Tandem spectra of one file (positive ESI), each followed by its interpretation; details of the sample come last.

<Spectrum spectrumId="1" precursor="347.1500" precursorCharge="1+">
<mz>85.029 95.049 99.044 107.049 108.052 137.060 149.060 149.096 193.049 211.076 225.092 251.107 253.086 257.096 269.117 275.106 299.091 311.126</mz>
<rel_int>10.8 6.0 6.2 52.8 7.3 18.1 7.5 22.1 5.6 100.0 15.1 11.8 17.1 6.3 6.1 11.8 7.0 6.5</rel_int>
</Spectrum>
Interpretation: Tentatively Oc1ccc2cc1-c1cc(ccc1O)CC(O)C(O)CC(O)C(O)C2 or a related isomer (C19H22O6, [M+H]+). Confidence 0.50. Retention 2.1 min.
Possible structures for C19H22O6 [M+H]+ (probability): Oc1ccc2cc1-c1cc(ccc1O)CC(O)C(O)CC(O)C(O)C2, p=0.35; Oc1ccc2cc1-c1cc(ccc1O)CC(O)C(O)C(O)CC(O)C2, p=0.10; something else, p=0.55
Annotated peaks: 299.091: C17H15O5+; 275.106: C19H15O2+; 269.117: C17H17O3+; 257.096: C19H13O+; 253.086: C16H13O3+; 251.107: C17H15O2+; 225.092: C15H13O2+; 211.076: C14H11O2+; 193.049: C10H9O4+; 149.096: C10H13O+; 149.060: C9H9O2+; 137.060: C8H9O2+; 107.049: C7H7O+; 99.044: C5H7O2+; 95.049: C6H7O+; 85.029: C4H5O2+

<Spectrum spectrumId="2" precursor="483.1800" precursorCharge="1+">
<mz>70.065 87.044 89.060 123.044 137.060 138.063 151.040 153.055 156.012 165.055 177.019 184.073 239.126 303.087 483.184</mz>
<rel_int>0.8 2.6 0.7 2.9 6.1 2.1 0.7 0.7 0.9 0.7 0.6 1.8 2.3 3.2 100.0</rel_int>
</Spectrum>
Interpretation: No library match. No formula scored well. By mass alone: 89.060 C4H9O2+, 87.044 C4H7O2+, 70.065 C4H8N+. Retention 2.2 min.

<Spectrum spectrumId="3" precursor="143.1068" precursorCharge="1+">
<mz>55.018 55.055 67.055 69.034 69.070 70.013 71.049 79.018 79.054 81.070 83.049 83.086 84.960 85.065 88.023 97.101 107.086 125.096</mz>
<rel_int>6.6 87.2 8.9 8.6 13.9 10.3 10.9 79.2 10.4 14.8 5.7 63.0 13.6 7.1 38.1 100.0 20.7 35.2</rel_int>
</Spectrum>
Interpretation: C8H15O2+; most likely C8H14O2 as [M+H]+. No structure assigned. Confidence 0.84. Retention 2.4 min.
Annotated peaks: 107.086: C8H11+; 97.101: C7H13+; 85.065: C5H9O+; 83.086: C6H11+; 83.049: C5H7O+; 81.070: C6H9+; 79.054: C6H7+; 71.049: C4H7O+; 69.070: C5H9+; 69.034: C4H5O+; 67.055: C5H7+; 55.055: C4H7+; 55.018: C3H3O+

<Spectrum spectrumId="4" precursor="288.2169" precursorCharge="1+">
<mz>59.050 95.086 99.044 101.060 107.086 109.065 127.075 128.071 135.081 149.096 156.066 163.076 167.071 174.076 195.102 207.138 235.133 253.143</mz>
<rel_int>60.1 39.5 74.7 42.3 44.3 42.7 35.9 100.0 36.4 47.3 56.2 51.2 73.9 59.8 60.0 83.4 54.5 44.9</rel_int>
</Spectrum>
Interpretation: Ion formula probably C15H30NO4+. Confidence 0.81. Retention 2.3 min.
Annotated peaks: 207.138: C13H19O2+; 174.076: C7H12NO4+; 156.066: C7H10NO3+; 149.096: C10H13O+; 127.075: C7H11O2+; 109.065: C7H9O+; 107.086: C8H11+; 101.060: C5H9O2+; 99.044: C5H7O2+; 95.086: C7H11+; 59.050: C3H7O+

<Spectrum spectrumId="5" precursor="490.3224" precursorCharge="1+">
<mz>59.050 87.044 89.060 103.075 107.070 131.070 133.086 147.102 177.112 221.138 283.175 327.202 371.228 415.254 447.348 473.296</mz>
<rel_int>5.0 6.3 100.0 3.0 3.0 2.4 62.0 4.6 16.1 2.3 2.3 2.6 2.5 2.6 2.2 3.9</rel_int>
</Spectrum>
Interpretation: [M+NH4]+ of C21H44O11, probably COCCOCCOCCOCCOCCOCCOCCOCCOCCOCCO. Confidence 0.72. Retention 2.4 min.
Possible structures for C21H44O11 [M+NH4]+ (probability): COCCOCCOCCOCCOCCOCCOCCOCCOCCOCCO, p=0.72; something else, p=0.28
Annotated peaks: 177.112: C8H17O4+; 147.102: C7H15O3+ (*CCOCCOCCOC); 133.086: C6H13O3+; 89.060: C4H9O2+; 87.044: C4H7O2+; 59.050: C3H7O+

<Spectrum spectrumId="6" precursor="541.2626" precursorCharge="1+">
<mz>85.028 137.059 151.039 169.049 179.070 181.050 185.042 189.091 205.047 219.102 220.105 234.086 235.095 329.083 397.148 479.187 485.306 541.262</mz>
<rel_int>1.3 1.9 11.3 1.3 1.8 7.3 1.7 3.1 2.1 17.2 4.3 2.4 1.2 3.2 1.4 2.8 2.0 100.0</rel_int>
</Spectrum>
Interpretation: [M+K]+ of C22H46O12, probably undecaethylene glycol, OCCOCCOCCOCCOCCOCCOCCOCCOCCOCCOCCO. Class: Organooxygen compounds. This ion alone may not settle the call. Confidence 0.87. Retention 2.3 min.
Annotated peaks: 541.262: precursor; 479.187: C19H36KO11+; 397.148: C14H30KO10+; 219.102: C13H15O3+; 205.047: C6H14KO5+; 189.091: C12H13O2+; 181.050: C9H9O4+; 179.070: C10H11O3+; 169.049: C8H9O4+; 151.039: C8H7O3+; 137.059: C8H9O2+; 85.028: C4H5O2+

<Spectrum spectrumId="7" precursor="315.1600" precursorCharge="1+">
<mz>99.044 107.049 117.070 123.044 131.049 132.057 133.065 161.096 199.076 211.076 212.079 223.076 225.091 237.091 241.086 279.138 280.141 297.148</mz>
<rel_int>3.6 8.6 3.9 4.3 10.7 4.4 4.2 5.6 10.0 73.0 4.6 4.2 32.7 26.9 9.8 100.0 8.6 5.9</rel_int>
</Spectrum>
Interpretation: C19H23O4+; most likely C19H22O4 as [M+H]+. No structure assigned. Confidence 0.89. Retention 2.3 min.
Possible structures for C19H22O4 [M+H]+ (probability): Oc1ccc2cc1Oc1ccc(cc1)CCC(O)CC(O)CC2, p=0.18; Oc1ccc2cc1Oc1ccc(cc1)CCCCC(O)C(O)C2 (in silico), p=0.05; something else, p=0.77
Annotated peaks: 297.148: C19H21O3+; 279.138: C19H19O2+; 241.086: C15H13O3+; 237.091: C16H13O2+; 225.091: C15H13O2+; 211.076: C14H11O2+; 199.076: C13H11O2+; 161.096: C11H13O+; 133.065: C9H9O+; 131.049: C9H7O+; 123.044: C7H7O2+; 107.049: C7H7O+

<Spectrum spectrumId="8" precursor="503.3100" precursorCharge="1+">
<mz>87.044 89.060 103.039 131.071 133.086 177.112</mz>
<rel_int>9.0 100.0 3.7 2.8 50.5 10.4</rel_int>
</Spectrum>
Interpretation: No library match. Ranked ion formulas (unconfirmed): C28H43N2O6+, score 0.13. By mass alone: 89.060 C4H9O2+, 87.044 C4H7O2+. Retention 2.3 min.

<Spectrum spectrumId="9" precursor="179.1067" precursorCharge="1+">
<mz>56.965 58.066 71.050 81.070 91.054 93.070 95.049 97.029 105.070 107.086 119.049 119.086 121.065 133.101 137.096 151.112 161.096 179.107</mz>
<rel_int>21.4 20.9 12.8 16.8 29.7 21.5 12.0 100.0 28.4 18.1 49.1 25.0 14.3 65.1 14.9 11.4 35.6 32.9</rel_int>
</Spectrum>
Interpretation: C11H15O2+; most likely C11H14O2 as [M+H]+. No structure assigned. Confidence 0.81. Retention 2.4 min.
Annotated peaks: 179.107: precursor; 161.096: C11H13O+; 151.112: C10H15O+; 137.096: C9H13O+; 133.101: C10H13+; 121.065: C8H9O+; 119.086: C9H11+; 119.049: C8H7O+; 107.086: C8H11+; 105.070: C8H9+; 97.029: C5H5O2+; 95.049: C6H7O+; 93.070: C7H9+; 91.054: C7H7+; 81.070: C6H9+; 71.050: C4H7O+

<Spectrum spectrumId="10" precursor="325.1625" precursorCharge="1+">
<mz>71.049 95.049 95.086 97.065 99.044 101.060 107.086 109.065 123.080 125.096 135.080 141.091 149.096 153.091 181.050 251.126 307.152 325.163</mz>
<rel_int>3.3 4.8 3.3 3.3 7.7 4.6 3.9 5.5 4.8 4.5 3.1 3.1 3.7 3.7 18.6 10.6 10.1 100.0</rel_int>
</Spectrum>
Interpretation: C15H26NaO6+; most likely C15H26O6 as [M+Na]+. No structure assigned. Confidence 0.77. Retention 2.2 min.
Annotated peaks: 325.163: precursor; 307.152: C15H24NaO5+; 251.126: C12H20NaO4+; 153.091: C9H13O2+; 149.096: C10H13O+; 141.091: C8H13O2+; 109.065: C7H9O+; 107.086: C8H11+; 101.060: C5H9O2+; 99.044: C5H7O2+; 97.065: C6H9O+; 95.086: C7H11+; 95.049: C6H7O+; 71.049: C4H7O+

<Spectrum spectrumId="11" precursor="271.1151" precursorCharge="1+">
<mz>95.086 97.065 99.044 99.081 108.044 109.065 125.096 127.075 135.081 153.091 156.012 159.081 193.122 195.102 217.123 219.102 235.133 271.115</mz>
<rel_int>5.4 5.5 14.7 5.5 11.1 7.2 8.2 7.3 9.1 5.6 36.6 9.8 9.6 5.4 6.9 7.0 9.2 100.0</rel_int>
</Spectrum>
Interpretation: Ion formula probably C11H20NaO6+. This ion alone may not settle the call. Confidence 0.88. Retention 2.3 min.
Annotated peaks: 271.115: precursor; 195.102: C11H15O3+; 153.091: C9H13O2+; 127.075: C7H11O2+; 109.065: C7H9O+; 99.081: C6H11O+; 99.044: C5H7O2+; 97.065: C6H9O+; 95.086: C7H11+

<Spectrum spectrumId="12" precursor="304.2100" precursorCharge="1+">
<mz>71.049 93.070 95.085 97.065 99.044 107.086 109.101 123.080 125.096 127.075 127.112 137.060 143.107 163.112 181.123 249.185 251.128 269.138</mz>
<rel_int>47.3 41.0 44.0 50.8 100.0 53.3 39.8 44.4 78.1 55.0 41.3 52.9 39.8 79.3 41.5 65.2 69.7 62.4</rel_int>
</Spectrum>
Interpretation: Ion formula probably C15H30NO5+. This scan alone may not settle the call. Confidence 0.54. Retention 2.4 min.
Annotated peaks: 163.112: C11H15O+; 143.107: C8H15O2+; 137.060: C8H9O2+; 127.112: C8H15O+; 127.075: C7H11O2+; 109.101: C8H13+; 107.086: C8H11+; 99.044: C5H7O2+; 97.065: C6H9O+; 95.085: C7H11+; 93.070: C7H9+; 71.049: C4H7O+

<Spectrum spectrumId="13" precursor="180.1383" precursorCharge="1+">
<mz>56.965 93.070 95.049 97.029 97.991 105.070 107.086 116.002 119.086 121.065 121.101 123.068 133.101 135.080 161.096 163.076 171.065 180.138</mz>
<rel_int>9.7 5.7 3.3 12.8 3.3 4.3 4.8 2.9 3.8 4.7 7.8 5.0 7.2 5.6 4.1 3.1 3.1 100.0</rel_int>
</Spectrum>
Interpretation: The ion is C11H18NO+. Confidence 0.94. Retention 2.4 min.
Annotated peaks: 180.138: precursor; 133.101: C10H13+; 121.065: C8H9O+; 119.086: C9H11+; 107.086: C8H11+; 105.070: C8H9+; 95.049: C6H7O+; 93.070: C7H9+

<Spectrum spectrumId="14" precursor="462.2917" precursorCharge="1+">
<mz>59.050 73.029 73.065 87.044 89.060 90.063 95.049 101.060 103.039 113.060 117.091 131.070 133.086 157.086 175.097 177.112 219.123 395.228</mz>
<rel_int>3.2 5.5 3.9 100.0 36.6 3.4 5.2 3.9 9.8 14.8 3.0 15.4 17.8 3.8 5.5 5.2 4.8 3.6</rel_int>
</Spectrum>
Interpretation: C19H44NO11+; most likely C19H40O11 as [M+NH4]+. No structure assigned. Confidence 0.75. Retention 2.2 min.
Possible structures for C19H40O11 [M+NH4]+ (probability): COC(O)COCCOCCOCCOCCOCCOCCOCCOCCO, p=0.18; OCCOCCOCCOCCOCCOCCOCCOCCOCCOCO, p=0.05; something else, p=0.77
Annotated peaks: 219.123: C10H19O5+; 177.112: C8H17O4+; 175.097: C8H15O4+; 133.086: C6H13O3+; 131.070: C6H11O3+; 113.060: C6H9O2+; 103.039: C4H7O3+; 95.049: C6H7O+; 89.060: C4H9O2+; 87.044: C4H7O2+; 73.029: C3H5O2+

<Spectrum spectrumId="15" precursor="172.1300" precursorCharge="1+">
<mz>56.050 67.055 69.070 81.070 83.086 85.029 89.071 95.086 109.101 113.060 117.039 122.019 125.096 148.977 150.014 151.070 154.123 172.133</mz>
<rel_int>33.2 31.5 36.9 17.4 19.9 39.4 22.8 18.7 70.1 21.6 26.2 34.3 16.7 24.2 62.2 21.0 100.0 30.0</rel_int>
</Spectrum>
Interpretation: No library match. No formula scored well. Retention 2.2 min.

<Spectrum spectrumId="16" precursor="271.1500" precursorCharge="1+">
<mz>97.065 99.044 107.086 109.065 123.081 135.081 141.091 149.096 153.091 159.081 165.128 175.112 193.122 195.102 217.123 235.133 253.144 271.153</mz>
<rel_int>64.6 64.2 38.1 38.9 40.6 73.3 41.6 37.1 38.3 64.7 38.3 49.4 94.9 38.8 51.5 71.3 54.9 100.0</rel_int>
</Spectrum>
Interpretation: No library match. No formula scored well. By mass alone: 107.086 C8H11+. Retention 2.4 min.

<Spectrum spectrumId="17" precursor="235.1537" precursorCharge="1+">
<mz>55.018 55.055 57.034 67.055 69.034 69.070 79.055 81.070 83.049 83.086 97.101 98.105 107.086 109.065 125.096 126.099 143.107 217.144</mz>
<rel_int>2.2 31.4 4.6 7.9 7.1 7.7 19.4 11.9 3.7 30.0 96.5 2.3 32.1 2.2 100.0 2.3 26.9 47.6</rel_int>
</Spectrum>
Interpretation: A weak lead: MG 8:0;O, C11H22O5, [M+H]+. Confidence 0.77. Retention 2.3 min.
Annotated peaks: 217.144: C11H21O4+; 143.107: C8H15O2+; 107.086: C8H11+; 97.101: C7H13+; 83.086: C6H11+; 81.070: C6H9+; 79.055: C6H7+; 69.070: C5H9+; 69.034: C4H5O+; 67.055: C5H7+; 57.034: C3H5O+; 55.055: C4H7+

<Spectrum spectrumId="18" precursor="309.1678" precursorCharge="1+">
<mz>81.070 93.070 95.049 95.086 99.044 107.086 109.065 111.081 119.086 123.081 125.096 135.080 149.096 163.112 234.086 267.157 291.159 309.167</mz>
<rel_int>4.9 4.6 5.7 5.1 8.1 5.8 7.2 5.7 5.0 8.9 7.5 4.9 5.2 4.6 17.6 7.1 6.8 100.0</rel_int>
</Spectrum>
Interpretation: Ion formula probably C15H26NaO5+. Confidence 0.64. Retention 2.2 min.
Annotated peaks: 309.167: precursor; 267.157: C13H24NaO4+; 163.112: C11H15O+; 149.096: C10H13O+; 119.086: C9H11+; 111.081: C7H11O+; 109.065: C7H9O+; 107.086: C8H11+; 99.044: C5H7O2+; 95.086: C7H11+; 95.049: C6H7O+; 93.070: C7H9+; 81.070: C6H9+

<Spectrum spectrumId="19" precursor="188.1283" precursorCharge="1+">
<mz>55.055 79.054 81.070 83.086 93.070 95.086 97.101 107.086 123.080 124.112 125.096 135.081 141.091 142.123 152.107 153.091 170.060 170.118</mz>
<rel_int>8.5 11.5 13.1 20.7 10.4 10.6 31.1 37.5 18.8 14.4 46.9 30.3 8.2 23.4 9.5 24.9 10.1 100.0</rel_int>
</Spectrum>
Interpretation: [M+H]+ of C9H17NO3; best candidate, uncertain: 9-amino-9-oxononanoic acid, NC(=O)CCCCCCCC(=O)O. Class: Fatty Acyls. Confidence 0.50. Retention 2.2 min.
Possible structures for C9H17NO3 [M+H]+ (probability): 9-amino-9-oxononanoic acid, NC(=O)CCCCCCCC(=O)O, p=0.50; 8-amino-7-oxononanoic acid, CC(N)C(=O)CCCCCC(=O)O, p=0.07; 8-amino-2-methyl-8-oxooctanoic acid, CC(CCCCCC(N)=O)C(=O)O, p=0.05; something else, p=0.38
Annotated peaks: 170.118: C9H16NO2+; 153.091: C9H13O2+; 152.107: C9H14NO+; 142.123: C8H16NO+; 141.091: C8H13O2+; 124.112: C8H14N+; 107.086: C8H11+; 97.101: C7H13+; 95.086: C7H11+; 93.070: C7H9+; 83.086: C6H11+; 81.070: C6H9+; 79.054: C6H7+; 55.055: C4H7+

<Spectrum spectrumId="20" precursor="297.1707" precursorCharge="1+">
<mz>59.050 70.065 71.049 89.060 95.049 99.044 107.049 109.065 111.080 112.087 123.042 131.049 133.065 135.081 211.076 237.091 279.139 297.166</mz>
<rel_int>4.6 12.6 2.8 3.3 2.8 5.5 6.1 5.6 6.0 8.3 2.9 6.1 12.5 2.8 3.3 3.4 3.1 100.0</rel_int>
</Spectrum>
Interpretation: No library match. Ranked ion formulas (unconfirmed): C17H21N4O+, score 0.32. By mass alone: 112.087 C5H10N3+, 109.065 C7H9O+, 107.049 C7H7O+, 99.044 C5H7O2+, 89.060 C4H9O2+, 71.049 C4H7O+, 70.065 C4H8N+, 59.050 C3H7O+. Retention 2.2 min.

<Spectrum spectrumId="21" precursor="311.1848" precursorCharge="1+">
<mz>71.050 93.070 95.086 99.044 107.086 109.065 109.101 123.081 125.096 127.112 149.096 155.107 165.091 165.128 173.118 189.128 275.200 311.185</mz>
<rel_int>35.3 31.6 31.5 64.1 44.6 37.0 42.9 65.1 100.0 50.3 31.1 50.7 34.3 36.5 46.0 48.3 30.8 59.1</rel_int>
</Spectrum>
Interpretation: Ion formula probably C17H27O5+. Confidence 0.87. Retention 2.4 min.
Annotated peaks: 311.185: precursor; 189.128: C13H17O+; 173.118: C9H17O3+; 165.128: C11H17O+; 165.091: C10H13O2+; 155.107: C9H15O2+; 149.096: C10H13O+; 127.112: C8H15O+; 109.101: C8H13+; 109.065: C7H9O+; 107.086: C8H11+; 99.044: C5H7O2+; 95.086: C7H11+; 93.070: C7H9+; 71.050: C4H7O+

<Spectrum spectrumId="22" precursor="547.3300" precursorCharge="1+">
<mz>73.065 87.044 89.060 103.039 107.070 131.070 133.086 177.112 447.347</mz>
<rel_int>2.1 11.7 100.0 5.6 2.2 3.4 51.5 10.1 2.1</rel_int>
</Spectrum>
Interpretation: [M+H]+ of C24H50O13, probably dodecaethylene glycol, OCCOCCOCCOCCOCCOCCOCCOCCOCCOCCOCCOCCO. Class: Organooxygen compounds. Confidence 0.84. Retention 2.4 min.
Possible structures for C24H50O13 [M+H]+ (probability): dodecaethylene glycol, OCCOCCOCCOCCOCCOCCOCCOCCOCCOCCOCCOCCO, p=0.84; something else, p=0.16
Annotated peaks: 177.112: C8H17O4+ (*CCOCCOCCOCCO); 133.086: C6H13O3+ (*CCOCCOCCO); 103.039: C4H7O3+; 89.060: C4H9O2+ (*CCOCCO); 87.044: C4H7O2+

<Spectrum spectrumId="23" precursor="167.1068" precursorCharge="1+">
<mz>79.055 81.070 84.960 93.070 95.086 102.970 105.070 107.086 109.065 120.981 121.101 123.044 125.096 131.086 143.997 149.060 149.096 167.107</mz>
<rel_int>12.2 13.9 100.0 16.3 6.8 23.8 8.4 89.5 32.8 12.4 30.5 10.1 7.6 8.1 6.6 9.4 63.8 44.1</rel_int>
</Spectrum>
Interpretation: The ion is C10H15O2+. Confidence 1.00. Retention 2.3 min.
Annotated peaks: 167.107: precursor; 149.096: C10H13O+; 131.086: C10H11+; 123.044: C7H7O2+; 109.065: C7H9O+; 107.086: C8H11+; 105.070: C8H9+; 95.086: C7H11+; 93.070: C7H9+; 81.070: C6H9+; 79.055: C6H7+

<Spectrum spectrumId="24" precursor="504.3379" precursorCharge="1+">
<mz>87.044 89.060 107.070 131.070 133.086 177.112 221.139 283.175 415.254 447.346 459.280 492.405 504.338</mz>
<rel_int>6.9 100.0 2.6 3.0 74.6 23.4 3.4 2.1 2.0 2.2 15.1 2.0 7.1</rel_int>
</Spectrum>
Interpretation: [M+NH4]+ of C22H46O11; best candidate, uncertain: CCOCCOCCOCCOCCOCCOCCOCCOCCOCCOCCO. Class: Organooxygen compounds. Confidence 0.64. Retention 2.2 min.
Possible structures for C22H46O11 [M+NH4]+ (probability): CCOCCOCCOCCOCCOCCOCCOCCOCCOCCOCCO, p=0.64; OCCOCCOCCOCCOCCCCOCCOCCOCCOCCOCCO, p=0.03; something else, p=0.33
Annotated peaks: 504.338: precursor; 459.280: C20H43O11+; 177.112: C8H17O4+; 133.086: C6H13O3+; 89.060: C4H9O2+; 87.044: C4H7O2+

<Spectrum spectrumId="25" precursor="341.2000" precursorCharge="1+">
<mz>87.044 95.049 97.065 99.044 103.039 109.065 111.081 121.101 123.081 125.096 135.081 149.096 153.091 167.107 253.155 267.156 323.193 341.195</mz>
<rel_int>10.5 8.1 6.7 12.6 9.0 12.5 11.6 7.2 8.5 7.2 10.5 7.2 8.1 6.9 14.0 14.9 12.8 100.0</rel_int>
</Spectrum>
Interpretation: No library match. No formula scored well. By mass alone: 103.039 C4H7O3+, 99.044 C5H7O2+, 95.049 C6H7O+, 87.044 C4H7O2+. Retention 2.2 min.

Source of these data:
Sample origin: Homo sapiens
Instrument: Q Exactive
Run details: material: oral cavity; method: C18 positive ESI, Q Exactive; extract: ethanol-water (9:1); clinical group: healthy
Data set: Amerindians UrbanizationGradient
